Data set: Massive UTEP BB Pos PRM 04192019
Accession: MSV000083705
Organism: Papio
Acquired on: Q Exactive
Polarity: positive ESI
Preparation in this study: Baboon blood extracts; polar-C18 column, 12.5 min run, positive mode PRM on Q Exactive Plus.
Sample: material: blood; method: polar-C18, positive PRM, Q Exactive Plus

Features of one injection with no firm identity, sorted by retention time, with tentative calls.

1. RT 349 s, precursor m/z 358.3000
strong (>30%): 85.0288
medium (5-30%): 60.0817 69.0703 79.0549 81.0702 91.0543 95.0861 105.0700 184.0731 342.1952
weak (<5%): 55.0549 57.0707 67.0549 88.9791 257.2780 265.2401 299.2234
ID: Low-mass fragments fit 105.0700 C8H9+, 95.0861 C7H11+, 91.0543 C7H7+, 85.0288 C4H5O2+, 81.0702 C6H9+, 79.0549 C6H7+, 69.0703 C5H9+, 60.0817 C3H10N+. Commonly read as 85.0288 (the acylcarnitine marker), though other structures fit.

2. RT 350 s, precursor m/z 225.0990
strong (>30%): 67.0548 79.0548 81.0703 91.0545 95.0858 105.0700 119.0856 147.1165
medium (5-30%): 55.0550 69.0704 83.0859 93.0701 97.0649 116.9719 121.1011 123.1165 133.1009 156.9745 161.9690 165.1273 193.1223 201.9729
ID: Low-mass fragments fit 119.0856 C9H11+, 105.0700 C8H9+, 95.0858 C7H11+, 93.0701 C7H9+, 91.0545 C7H7+, 83.0859 C6H11+, 81.0703 C6H9+, 79.0548 C6H7+, 69.0704 C5H9+, 67.0548 C5H7+, 55.0550 C4H7+. Commonly read as 91.0545 (benzyl or tropylium), though other structures fit.

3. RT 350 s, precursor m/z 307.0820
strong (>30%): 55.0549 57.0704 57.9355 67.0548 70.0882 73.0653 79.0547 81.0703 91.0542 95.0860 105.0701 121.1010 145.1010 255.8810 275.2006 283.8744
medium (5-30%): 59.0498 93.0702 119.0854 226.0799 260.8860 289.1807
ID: Best ion formula, uncertain: C16H11N4O3+. The call may need more than this one scan.

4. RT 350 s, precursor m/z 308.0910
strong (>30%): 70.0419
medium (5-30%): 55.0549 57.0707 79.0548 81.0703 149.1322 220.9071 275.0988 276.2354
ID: Low-mass fragments fit 81.0703 C6H9+, 79.0548 C6H7+, 57.0707 C4H9+, 55.0549 C4H7+.

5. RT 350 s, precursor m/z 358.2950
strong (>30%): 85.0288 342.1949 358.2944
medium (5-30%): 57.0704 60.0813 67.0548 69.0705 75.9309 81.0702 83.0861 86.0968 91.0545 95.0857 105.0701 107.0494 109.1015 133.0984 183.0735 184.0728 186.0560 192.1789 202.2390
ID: Best ion formula, uncertain: C20H40NO4+.
Peaks:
57.0704 = C4H9+
60.0813 = C3H10N+
67.0548 = C5H7+
69.0705 = C5H9+
81.0702 = C6H9+
83.0861 = C6H11+
85.0288 = C4H5O2+
86.0968 = C5H12N+
91.0545 = C7H7+
95.0857 = C7H11+
105.0701 = C8H9+
107.0494 = C7H7O+
109.1015 = C8H13+
358.2944 = C20H40NO4+ precursor

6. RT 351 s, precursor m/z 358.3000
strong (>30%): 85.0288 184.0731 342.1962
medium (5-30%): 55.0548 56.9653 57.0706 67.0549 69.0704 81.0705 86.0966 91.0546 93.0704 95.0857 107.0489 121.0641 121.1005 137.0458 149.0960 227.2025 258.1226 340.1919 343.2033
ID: Low-mass fragments fit 95.0857 C7H11+, 93.0704 C7H9+, 91.0546 C7H7+, 86.0966 C5H12N+, 85.0288 C4H5O2+, 81.0705 C6H9+, 69.0704 C5H9+, 67.0549 C5H7+, 57.0706 C4H9+, 55.0548 C4H7+.

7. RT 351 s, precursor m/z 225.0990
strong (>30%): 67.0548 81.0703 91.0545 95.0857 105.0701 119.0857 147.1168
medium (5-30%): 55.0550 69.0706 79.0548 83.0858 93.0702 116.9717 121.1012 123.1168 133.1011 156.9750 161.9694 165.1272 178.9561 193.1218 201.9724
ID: Low-mass fragments fit 119.0857 C9H11+, 105.0701 C8H9+, 95.0857 C7H11+, 93.0702 C7H9+, 91.0545 C7H7+, 83.0858 C6H11+, 81.0703 C6H9+, 79.0548 C6H7+, 69.0706 C5H9+, 67.0548 C5H7+, 55.0550 C4H7+. Commonly read as 91.0545 (benzyl or tropylium), though other structures fit.

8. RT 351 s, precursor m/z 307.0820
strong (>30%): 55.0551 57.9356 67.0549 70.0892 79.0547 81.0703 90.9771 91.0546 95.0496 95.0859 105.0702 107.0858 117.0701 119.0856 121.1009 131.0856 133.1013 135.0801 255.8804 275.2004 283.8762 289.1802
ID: Best ion formula, uncertain: C16H11N4O3+. The call may need more than this one scan.

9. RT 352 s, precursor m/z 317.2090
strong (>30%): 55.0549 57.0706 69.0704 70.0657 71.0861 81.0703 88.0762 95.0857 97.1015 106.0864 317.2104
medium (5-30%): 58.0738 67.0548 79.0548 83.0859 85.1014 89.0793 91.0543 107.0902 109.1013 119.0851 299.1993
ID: Ranked ion formulas (unconfirmed): C15H29N2O5+ (score 0.46, explains 93%). Precursor loses H2O to 299.1993. Low-mass fragments fit 109.1013 C8H13+, 106.0864 C4H12NO2+, 97.1015 C7H13+, 95.0857 C7H11+, 91.0543 C7H7+, 88.0762 C4H10NO+, 85.1014 C6H13+, 83.0859 C6H11+, 81.0703 C6H9+, 79.0548 C6H7+, 71.0861 C5H11+, 70.0657 C4H8N+, 69.0704 C5H9+, 67.0548 C5H7+, 57.0706 C4H9+, 55.0549 C4H7+. Commonly read as 91.0543 (benzyl or tropylium), 70.0657 (proline immonium), though other structures fit.

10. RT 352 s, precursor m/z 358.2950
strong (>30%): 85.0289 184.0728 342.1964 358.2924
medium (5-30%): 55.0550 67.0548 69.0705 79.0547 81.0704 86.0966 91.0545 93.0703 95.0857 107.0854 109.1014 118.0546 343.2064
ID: Low-mass fragments fit 109.1014 C8H13+, 95.0857 C7H11+, 93.0703 C7H9+, 91.0545 C7H7+, 86.0966 C5H12N+, 85.0289 C4H5O2+, 81.0704 C6H9+, 79.0547 C6H7+, 69.0705 C5H9+, 67.0548 C5H7+, 55.0550 C4H7+. Commonly read as 91.0545 (benzyl or tropylium), though other structures fit.

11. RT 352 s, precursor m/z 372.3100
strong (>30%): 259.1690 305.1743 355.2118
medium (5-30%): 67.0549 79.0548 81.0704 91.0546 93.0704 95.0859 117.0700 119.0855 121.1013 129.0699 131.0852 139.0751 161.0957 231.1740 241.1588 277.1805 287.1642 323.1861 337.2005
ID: Ion formula C21H42NO4+; adduct and structure open. This scan alone may not settle the call. Much of the strong signal is not assigned to this ion.

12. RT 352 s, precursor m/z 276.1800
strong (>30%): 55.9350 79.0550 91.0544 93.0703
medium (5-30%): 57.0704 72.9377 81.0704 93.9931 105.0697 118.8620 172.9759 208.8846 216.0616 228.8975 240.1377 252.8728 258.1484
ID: Best ion formula, uncertain: C13H26NO5+. This scan alone may not settle the call.
Peaks:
57.0704 = C4H9+
79.0550 = C6H7+ (C7H19NO5 lost)
81.0704 = C6H9+ (C7H17NO5 lost)
91.0544 = C7H7+ (C6H19NO5 lost)
93.0703 = C7H9+ (C6H17NO5 lost)
93.9931 = C4NO2+ (C9H26O3 lost)
105.0697 = C8H9+ (C5H17NO5 lost)

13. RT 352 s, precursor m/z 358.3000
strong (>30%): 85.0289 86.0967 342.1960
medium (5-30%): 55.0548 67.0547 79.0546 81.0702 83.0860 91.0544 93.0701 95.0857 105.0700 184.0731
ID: Low-mass fragments fit 105.0700 C8H9+, 95.0857 C7H11+, 93.0701 C7H9+, 91.0544 C7H7+, 86.0967 C5H12N+, 85.0289 C4H5O2+, 83.0860 C6H11+, 81.0702 C6H9+, 79.0546 C6H7+, 67.0547 C5H7+, 55.0548 C4H7+. Commonly read as 91.0544 (benzyl or tropylium), though other structures fit.

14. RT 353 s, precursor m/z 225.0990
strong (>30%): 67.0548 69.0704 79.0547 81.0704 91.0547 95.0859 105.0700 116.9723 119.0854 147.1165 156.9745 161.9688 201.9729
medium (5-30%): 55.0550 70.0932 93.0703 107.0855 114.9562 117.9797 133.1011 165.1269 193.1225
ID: Low-mass fragments fit 105.0700 C8H9+, 95.0859 C7H11+, 93.0703 C7H9+, 91.0547 C7H7+, 81.0704 C6H9+, 79.0547 C6H7+, 69.0704 C5H9+, 67.0548 C5H7+, 55.0550 C4H7+. Commonly read as 91.0547 (benzyl or tropylium), though other structures fit.

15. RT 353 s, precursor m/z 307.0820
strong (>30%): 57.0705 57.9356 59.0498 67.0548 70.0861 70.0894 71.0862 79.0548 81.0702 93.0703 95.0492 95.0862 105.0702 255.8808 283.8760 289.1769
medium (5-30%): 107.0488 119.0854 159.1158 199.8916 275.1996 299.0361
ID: Low-mass fragments fit 105.0702 C8H9+, 95.0862 C7H11+, 93.0703 C7H9+, 81.0702 C6H9+, 79.0548 C6H7+, 71.0862 C5H11+, 67.0548 C5H7+, 59.0498 C3H7O+, 57.0705 C4H9+.
